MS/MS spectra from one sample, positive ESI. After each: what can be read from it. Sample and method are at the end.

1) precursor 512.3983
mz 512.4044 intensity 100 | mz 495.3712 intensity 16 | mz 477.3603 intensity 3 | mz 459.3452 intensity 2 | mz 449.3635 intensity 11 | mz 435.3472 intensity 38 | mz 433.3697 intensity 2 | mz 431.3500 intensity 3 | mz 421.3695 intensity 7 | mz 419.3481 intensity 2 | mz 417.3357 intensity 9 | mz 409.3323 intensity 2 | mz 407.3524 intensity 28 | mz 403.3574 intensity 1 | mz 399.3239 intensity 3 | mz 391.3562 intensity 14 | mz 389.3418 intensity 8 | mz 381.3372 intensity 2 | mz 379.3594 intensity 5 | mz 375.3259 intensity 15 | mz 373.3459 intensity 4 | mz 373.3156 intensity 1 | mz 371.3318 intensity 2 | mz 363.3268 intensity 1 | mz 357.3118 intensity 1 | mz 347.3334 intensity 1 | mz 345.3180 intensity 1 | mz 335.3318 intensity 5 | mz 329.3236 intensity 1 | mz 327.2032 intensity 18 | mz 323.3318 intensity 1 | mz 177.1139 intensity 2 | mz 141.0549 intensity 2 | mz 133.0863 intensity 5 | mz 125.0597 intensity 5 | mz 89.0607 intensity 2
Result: Neutral losses: NH3 to 495.3712. Low-mass fragments fit 89.0607 C4H9O2+. No confident formula. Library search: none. Eluted at 292 s.

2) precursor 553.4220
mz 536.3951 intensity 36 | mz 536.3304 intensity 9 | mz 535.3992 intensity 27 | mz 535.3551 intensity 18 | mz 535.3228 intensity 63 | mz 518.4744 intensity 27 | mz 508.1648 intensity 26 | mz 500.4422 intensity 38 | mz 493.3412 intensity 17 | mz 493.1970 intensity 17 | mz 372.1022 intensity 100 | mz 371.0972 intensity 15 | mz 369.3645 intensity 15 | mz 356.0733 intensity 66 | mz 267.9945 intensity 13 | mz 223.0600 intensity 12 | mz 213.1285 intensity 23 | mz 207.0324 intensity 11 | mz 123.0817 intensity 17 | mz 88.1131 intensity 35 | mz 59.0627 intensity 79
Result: Neutral losses: NH3 to 536.3951. Low-mass fragments fit 88.1131 C5H14N+. No confident formula. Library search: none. Eluted at 304 s.

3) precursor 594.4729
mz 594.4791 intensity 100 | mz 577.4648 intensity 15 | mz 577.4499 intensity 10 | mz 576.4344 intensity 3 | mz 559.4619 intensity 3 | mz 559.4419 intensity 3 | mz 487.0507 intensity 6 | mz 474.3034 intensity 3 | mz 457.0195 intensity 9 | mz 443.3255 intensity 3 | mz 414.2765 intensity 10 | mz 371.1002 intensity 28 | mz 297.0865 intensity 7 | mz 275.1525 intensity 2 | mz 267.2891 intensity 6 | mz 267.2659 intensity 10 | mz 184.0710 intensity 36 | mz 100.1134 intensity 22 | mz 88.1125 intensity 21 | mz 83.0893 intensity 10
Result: Neutral losses: NH3 to 577.4499. Low-mass fragments fit 88.1125 C5H14N+. No confident formula. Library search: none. Eluted at 304 s.

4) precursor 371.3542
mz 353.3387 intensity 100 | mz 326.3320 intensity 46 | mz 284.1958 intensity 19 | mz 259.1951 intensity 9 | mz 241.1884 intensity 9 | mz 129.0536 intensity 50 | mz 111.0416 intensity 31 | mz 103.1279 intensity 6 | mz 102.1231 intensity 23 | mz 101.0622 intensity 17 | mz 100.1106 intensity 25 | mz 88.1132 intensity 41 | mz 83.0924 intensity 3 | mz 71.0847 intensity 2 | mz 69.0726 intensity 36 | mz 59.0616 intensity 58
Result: Neutral losses: CH3NO to 326.3320. Low-mass fragments fit 88.1132 C5H14N+. No confident formula. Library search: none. Eluted at 306 s.

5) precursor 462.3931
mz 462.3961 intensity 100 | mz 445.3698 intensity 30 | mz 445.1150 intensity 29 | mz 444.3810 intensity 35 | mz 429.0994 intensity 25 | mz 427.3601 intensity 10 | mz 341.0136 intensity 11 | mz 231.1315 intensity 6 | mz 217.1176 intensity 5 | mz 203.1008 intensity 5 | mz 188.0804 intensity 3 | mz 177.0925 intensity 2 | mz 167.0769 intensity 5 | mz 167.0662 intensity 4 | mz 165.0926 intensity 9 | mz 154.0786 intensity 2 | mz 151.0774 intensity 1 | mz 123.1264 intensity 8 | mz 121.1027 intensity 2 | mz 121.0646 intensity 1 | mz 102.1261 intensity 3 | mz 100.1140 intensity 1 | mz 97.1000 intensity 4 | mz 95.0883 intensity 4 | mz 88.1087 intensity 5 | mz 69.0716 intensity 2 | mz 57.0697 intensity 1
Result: Tentative composition C29H52NO3+. Eluted at 309 s.

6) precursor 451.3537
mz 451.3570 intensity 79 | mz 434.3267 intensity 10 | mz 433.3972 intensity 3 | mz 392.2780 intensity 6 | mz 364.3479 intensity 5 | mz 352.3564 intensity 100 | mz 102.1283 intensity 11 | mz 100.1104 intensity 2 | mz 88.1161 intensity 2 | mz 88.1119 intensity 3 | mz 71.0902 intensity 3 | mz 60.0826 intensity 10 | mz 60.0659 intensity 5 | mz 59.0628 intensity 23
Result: Tentative composition C29H48NaO2+. This ion alone may not settle the call. Some main peaks are unassigned, so the spectrum may be mixed. Eluted at 311 s.

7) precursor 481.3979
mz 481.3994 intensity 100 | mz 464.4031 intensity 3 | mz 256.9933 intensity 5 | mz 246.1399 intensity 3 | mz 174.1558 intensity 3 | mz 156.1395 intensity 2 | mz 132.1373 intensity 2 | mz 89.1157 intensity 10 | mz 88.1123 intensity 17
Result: Low-mass fragments fit 156.1395 C9H18NO+, 88.1123 C5H14N+. No confident formula. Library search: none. Eluted at 311 s.

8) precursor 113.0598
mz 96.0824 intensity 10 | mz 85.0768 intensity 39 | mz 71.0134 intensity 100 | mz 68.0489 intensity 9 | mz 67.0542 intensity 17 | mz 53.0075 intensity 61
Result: Neutral losses: C3H6 to 71.0134, CH2O2 to 67.0542. Low-mass fragments fit 71.0134 C3H3O2+, 68.0489 C4H6N+, 67.0542 C5H7+. No confident formula. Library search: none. Eluted at 313 s.

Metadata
Source: Rattus norvegicus
Sample: strain: low capacity runner (LCR); treatment: untrained control; sex: Male; material: plasma; method: RP LC-QTOF; time: 126 week of age
Dataset: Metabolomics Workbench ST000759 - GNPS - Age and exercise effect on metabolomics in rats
Tags: Metabolomics Workbench, ST000759, MS analysis
